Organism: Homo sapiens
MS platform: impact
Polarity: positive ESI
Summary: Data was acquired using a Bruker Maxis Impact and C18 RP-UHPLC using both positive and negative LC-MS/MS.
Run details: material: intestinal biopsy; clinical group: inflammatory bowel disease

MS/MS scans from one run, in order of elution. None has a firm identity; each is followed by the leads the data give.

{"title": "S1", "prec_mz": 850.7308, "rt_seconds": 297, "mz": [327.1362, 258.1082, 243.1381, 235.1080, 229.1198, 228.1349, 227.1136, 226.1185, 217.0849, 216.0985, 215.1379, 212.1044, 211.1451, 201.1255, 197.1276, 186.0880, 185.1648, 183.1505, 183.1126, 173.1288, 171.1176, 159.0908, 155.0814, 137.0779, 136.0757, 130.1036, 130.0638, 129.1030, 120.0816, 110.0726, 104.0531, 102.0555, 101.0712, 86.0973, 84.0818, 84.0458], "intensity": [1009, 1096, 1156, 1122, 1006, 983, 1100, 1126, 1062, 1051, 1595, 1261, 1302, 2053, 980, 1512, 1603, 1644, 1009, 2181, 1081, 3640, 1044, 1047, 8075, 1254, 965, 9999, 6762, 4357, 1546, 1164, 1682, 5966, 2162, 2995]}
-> Fragments with one fitting formula: 171.1176 C13H15+, 102.0555 C4H8NO2+, 101.0712 C4H9N2O+, 86.0973 C5H12N+, 84.0818 C5H10N+. Commonly read as 86.0973 (leucine or isoleucine immonium), 84.0818 (lysine or pipecolate immonium), though other structures fit.

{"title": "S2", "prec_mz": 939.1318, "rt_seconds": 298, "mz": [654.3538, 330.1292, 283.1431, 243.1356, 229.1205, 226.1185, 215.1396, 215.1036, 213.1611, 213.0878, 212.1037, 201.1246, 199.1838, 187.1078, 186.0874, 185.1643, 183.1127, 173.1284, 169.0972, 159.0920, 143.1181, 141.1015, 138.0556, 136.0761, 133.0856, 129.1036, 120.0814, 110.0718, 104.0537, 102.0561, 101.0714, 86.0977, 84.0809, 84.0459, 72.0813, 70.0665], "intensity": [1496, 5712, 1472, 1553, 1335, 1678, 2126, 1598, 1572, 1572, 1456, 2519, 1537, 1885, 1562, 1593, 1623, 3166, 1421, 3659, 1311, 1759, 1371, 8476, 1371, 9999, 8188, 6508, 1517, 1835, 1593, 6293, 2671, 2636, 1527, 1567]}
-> Fragments with one fitting formula: 138.0556 C7H8NO2+, 110.0718 C5H8N3+, 102.0561 C4H8NO2+, 101.0714 C4H9N2O+, 84.0809 C5H10N+, 72.0813 C4H10N+. Commonly read as 110.0718 (histidine immonium), 84.0809 (lysine or pipecolate immonium), though other structures fit.

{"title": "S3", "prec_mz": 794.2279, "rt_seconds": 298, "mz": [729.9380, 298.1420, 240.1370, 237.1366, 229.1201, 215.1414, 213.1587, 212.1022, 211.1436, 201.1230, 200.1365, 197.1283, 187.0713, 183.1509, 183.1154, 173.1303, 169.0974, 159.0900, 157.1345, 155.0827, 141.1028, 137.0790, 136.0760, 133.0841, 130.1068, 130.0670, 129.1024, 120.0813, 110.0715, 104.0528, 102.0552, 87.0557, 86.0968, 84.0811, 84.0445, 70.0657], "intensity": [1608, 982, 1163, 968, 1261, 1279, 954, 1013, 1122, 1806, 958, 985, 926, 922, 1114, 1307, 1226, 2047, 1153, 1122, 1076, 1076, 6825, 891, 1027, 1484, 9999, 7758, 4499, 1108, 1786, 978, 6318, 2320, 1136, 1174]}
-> Fragments with one fitting formula: 157.1345 C8H17N2O+, 141.1028 C7H13N2O+, 110.0715 C5H8N3+, 102.0552 C4H8NO2+, 87.0557 C3H7N2O+, 86.0968 C5H12N+, 84.0811 C5H10N+, 84.0445 C4H6NO+, 70.0657 C4H8N+. Commonly read as 110.0715 (histidine immonium), 86.0968 (leucine or isoleucine immonium), 84.0811 (lysine or pipecolate immonium), though other structures fit.

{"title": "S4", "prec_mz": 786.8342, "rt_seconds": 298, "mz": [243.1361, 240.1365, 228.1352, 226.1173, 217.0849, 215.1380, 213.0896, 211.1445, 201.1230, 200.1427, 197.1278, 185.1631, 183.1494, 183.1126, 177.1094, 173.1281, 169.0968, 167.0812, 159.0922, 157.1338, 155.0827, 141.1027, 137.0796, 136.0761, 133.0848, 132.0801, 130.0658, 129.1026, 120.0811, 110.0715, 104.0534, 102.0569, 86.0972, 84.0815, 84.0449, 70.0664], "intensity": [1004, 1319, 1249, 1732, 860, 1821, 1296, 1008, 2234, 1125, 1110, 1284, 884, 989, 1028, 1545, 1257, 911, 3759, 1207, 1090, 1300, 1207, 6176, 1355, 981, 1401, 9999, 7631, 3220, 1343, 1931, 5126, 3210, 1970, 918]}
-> Fragments with one fitting formula: 141.1027 C7H13N2O+, 130.0658 C9H8N+, 110.0715 C5H8N3+, 86.0972 C5H12N+, 84.0815 C5H10N+, 84.0449 C4H6NO+. Commonly read as 110.0715 (histidine immonium), 86.0972 (leucine or isoleucine immonium), 84.0815 (lysine or pipecolate immonium), though other structures fit.

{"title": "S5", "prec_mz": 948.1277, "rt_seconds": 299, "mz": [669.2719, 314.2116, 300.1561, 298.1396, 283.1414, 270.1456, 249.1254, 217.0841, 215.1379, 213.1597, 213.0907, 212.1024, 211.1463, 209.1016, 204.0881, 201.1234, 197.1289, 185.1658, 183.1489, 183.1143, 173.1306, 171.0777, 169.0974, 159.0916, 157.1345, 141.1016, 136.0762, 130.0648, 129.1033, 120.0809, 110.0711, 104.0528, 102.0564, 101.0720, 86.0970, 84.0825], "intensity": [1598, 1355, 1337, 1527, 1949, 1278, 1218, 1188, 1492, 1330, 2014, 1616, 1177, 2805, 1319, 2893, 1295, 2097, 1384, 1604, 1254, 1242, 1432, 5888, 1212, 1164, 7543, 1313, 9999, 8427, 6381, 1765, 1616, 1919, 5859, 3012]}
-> Fragments with one fitting formula: 157.1345 C8H17N2O+, 110.0711 C5H8N3+, 101.0720 C4H9N2O+, 86.0970 C5H12N+. Commonly read as 110.0711 (histidine immonium), 86.0970 (leucine or isoleucine immonium), though other structures fit.

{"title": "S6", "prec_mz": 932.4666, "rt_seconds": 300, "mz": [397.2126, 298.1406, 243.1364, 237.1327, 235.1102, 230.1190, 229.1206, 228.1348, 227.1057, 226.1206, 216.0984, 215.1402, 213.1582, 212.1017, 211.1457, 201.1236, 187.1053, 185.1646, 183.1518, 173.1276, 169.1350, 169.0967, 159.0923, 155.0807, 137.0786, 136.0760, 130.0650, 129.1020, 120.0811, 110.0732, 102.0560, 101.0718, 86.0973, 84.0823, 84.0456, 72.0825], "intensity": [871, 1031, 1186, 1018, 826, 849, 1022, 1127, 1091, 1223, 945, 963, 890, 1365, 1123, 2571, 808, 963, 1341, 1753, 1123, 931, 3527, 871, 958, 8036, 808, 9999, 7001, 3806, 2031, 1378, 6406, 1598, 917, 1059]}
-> Fragments with one fitting formula: 169.1350 C9H17N2O+, 130.0650 C9H8N+, 102.0560 C4H8NO2+, 101.0718 C4H9N2O+, 86.0973 C5H12N+. Commonly read as 86.0973 (leucine or isoleucine immonium), though other structures fit.

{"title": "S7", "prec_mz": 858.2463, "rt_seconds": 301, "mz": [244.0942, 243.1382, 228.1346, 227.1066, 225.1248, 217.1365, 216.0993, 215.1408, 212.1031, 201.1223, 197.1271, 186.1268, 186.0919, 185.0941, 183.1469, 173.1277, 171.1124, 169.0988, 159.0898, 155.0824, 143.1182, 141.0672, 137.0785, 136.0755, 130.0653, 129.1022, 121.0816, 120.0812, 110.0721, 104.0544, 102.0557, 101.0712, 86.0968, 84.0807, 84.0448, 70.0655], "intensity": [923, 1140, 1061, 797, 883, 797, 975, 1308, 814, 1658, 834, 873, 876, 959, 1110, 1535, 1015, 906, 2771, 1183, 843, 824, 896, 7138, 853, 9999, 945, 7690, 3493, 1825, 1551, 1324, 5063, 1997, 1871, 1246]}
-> Fragments with one fitting formula: 155.0824 C7H11N2O2+, 130.0653 C9H8N+, 102.0557 C4H8NO2+, 101.0712 C4H9N2O+, 86.0968 C5H12N+, 84.0807 C5H10N+, 84.0448 C4H6NO+, 70.0655 C4H8N+. Commonly read as 86.0968 (leucine or isoleucine immonium), 84.0807 (lysine or pipecolate immonium), 84.0448 (glutamate or glutamine fragment), though other structures fit.

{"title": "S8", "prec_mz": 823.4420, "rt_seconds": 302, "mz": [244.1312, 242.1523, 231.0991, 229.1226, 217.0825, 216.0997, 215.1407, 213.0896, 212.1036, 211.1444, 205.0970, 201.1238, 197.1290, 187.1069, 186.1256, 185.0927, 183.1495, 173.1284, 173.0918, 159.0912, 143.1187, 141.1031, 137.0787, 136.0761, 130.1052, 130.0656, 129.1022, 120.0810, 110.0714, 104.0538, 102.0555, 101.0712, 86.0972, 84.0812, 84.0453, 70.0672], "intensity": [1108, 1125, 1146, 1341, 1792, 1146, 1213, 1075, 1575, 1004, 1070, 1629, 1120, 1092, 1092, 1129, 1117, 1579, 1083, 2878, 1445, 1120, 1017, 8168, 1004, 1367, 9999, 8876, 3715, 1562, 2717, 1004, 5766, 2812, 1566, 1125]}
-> Best ion formula, uncertain: C46H59N6O8+.
Peak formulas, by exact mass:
84.0453 C4H6NO+
84.0812 C5H10N+
86.0972 C5H12N+
101.0712 C4H9N2O+
102.0555 C4H8NO2+
110.0714 C5H8N3+
130.0656 C9H8N+
141.1031 C7H13N2O+
143.1187 C7H15N2O+
183.1495 C10H19N2O+
185.0927 C8H13N2O3+
197.1290 C10H17N2O2+
211.1444 C11H19N2O2+
212.1036 C9H14N3O3+
213.0896 C10H9N6+
215.1407 C10H19N2O3+
216.0997 C8H14N3O4+
217.0825 C8H13N2O5+
229.1226 C15H17O2+

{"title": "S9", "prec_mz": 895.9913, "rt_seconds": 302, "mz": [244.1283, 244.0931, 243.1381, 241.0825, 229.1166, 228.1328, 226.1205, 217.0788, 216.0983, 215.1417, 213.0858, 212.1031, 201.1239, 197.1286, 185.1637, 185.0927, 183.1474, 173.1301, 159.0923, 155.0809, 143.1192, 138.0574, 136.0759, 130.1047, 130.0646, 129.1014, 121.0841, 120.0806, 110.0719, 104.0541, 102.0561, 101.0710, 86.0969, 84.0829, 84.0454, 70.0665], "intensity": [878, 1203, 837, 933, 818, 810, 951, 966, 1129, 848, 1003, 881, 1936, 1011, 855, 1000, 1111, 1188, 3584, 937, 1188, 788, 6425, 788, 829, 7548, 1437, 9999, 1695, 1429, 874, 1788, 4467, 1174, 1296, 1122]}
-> Fragments with one fitting formula: 143.1192 C7H15N2O+, 110.0719 C5H8N3+, 102.0561 C4H8NO2+, 101.0710 C4H9N2O+, 86.0969 C5H12N+, 84.0454 C4H6NO+. Commonly read as 110.0719 (histidine immonium), 86.0969 (leucine or isoleucine immonium), though other structures fit.

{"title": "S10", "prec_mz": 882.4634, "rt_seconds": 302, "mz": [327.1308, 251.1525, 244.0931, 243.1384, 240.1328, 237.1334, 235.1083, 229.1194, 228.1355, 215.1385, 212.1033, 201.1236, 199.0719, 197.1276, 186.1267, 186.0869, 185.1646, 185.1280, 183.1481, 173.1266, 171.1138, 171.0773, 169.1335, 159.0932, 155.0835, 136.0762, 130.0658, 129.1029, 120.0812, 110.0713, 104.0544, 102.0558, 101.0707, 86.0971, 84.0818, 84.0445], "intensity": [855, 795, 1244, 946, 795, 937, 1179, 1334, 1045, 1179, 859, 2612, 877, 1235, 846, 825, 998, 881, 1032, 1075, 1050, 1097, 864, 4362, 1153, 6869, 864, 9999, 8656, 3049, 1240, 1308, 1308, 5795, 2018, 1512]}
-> Fragments with one fitting formula: 171.1138 C8H15N2O2+, 171.0773 C7H11N2O3+, 130.0658 C9H8N+, 110.0713 C5H8N3+, 102.0558 C4H8NO2+, 101.0707 C4H9N2O+, 86.0971 C5H12N+, 84.0818 C5H10N+, 84.0445 C4H6NO+. Commonly read as 110.0713 (histidine immonium), 86.0971 (leucine or isoleucine immonium), 84.0818 (lysine or pipecolate immonium), though other structures fit.

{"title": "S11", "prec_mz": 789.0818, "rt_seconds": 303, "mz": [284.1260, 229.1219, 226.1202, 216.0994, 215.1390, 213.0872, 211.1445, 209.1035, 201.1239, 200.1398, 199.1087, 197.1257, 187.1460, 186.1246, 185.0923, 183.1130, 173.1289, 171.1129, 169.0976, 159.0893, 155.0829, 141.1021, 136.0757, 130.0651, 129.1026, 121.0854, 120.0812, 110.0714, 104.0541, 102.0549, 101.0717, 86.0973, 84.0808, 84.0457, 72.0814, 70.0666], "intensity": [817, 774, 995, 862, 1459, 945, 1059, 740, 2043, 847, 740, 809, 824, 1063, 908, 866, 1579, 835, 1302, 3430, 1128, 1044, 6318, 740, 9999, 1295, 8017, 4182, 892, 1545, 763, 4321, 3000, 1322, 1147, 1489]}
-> Fragments with one fitting formula: 130.0651 C9H8N+, 110.0714 C5H8N3+, 102.0549 C4H8NO2+, 101.0717 C4H9N2O+, 86.0973 C5H12N+, 84.0808 C5H10N+, 72.0814 C4H10N+. Commonly read as 110.0714 (histidine immonium), 86.0973 (leucine or isoleucine immonium), 84.0808 (lysine or pipecolate immonium), though other structures fit.

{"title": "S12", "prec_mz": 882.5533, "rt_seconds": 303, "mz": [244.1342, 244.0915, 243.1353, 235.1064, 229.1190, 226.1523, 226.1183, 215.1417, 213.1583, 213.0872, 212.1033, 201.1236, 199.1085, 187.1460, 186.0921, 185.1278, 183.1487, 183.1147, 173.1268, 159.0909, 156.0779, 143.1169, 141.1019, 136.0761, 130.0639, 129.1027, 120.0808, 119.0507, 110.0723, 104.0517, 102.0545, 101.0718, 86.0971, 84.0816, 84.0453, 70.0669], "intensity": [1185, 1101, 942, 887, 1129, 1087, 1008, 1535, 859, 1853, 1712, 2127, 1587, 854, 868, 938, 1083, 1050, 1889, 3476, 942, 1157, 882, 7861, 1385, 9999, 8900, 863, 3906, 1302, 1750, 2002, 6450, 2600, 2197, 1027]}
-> Fragments with one fitting formula: 101.0718 C4H9N2O+, 86.0971 C5H12N+, 84.0816 C5H10N+, 84.0453 C4H6NO+. Commonly read as 86.0971 (leucine or isoleucine immonium), 84.0816 (lysine or pipecolate immonium), 84.0453 (glutamate or glutamine fragment), though other structures fit.

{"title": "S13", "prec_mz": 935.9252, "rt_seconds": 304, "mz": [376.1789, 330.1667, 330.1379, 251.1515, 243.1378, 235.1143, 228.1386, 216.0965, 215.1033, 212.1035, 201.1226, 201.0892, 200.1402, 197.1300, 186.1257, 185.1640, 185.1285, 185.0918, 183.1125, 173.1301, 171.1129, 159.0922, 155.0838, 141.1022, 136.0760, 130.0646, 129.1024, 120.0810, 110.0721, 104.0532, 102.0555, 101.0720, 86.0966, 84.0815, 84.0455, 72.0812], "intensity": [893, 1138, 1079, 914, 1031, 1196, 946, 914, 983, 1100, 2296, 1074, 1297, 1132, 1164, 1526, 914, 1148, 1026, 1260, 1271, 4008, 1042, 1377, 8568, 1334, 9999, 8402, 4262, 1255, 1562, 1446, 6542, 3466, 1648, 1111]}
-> Fragments with one fitting formula: 102.0555 C4H8NO2+, 101.0720 C4H9N2O+, 86.0966 C5H12N+, 84.0815 C5H10N+, 72.0812 C4H10N+. Commonly read as 86.0966 (leucine or isoleucine immonium), 84.0815 (lysine or pipecolate immonium), though other structures fit.

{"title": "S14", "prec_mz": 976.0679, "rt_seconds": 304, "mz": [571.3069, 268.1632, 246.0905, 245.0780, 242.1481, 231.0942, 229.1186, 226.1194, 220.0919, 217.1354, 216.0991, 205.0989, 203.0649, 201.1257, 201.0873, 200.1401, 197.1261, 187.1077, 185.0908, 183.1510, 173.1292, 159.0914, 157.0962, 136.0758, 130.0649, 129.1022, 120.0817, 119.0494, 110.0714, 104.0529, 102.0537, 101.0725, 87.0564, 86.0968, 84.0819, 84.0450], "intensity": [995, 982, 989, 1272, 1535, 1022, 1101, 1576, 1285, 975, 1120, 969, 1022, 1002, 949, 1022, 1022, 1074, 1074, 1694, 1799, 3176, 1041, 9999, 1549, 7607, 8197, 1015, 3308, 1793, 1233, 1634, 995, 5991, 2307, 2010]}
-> Fragments with one fitting formula: 130.0649 C9H8N+, 110.0714 C5H8N3+, 87.0564 C3H7N2O+, 86.0968 C5H12N+, 84.0450 C4H6NO+. Commonly read as 130.0649 (indole methylene), 110.0714 (histidine immonium), 86.0968 (leucine or isoleucine immonium), though other structures fit.

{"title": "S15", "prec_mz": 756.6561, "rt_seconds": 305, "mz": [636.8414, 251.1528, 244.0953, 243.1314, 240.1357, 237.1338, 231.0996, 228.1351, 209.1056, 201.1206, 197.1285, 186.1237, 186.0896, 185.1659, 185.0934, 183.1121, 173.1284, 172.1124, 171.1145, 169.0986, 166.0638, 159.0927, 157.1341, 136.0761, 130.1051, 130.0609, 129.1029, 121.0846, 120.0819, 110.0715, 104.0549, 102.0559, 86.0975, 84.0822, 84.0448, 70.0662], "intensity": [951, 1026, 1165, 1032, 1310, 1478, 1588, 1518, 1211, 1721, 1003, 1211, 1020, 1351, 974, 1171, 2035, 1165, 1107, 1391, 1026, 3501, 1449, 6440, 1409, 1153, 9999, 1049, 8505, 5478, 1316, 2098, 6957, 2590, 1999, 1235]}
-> Fragments with one fitting formula: 172.1124 C12H14N+, 157.1341 C8H17N2O+, 110.0715 C5H8N3+, 102.0559 C4H8NO2+, 86.0975 C5H12N+, 84.0448 C4H6NO+. Commonly read as 110.0715 (histidine immonium), 86.0975 (leucine or isoleucine immonium), 84.0448 (glutamate or glutamine fragment), though other structures fit.

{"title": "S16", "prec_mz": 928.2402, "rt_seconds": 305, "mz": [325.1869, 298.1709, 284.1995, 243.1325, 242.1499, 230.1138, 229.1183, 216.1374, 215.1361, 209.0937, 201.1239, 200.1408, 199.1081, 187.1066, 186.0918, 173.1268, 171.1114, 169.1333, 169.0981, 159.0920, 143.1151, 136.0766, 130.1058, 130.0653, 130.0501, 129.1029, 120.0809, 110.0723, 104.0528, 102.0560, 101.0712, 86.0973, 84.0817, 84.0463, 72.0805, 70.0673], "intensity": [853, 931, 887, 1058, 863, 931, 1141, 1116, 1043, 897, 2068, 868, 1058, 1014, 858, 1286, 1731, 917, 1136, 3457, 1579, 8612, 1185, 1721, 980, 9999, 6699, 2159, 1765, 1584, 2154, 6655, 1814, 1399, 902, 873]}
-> Fragments with one fitting formula: 169.0981 C8H13N2O2+, 130.0653 C9H8N+, 130.0501 C5H8NO3+, 102.0560 C4H8NO2+, 101.0712 C4H9N2O+, 86.0973 C5H12N+, 84.0817 C5H10N+, 72.0805 C4H10N+. Commonly read as 130.0653 (indole methylene), 86.0973 (leucine or isoleucine immonium), 84.0817 (lysine or pipecolate immonium), though other structures fit.
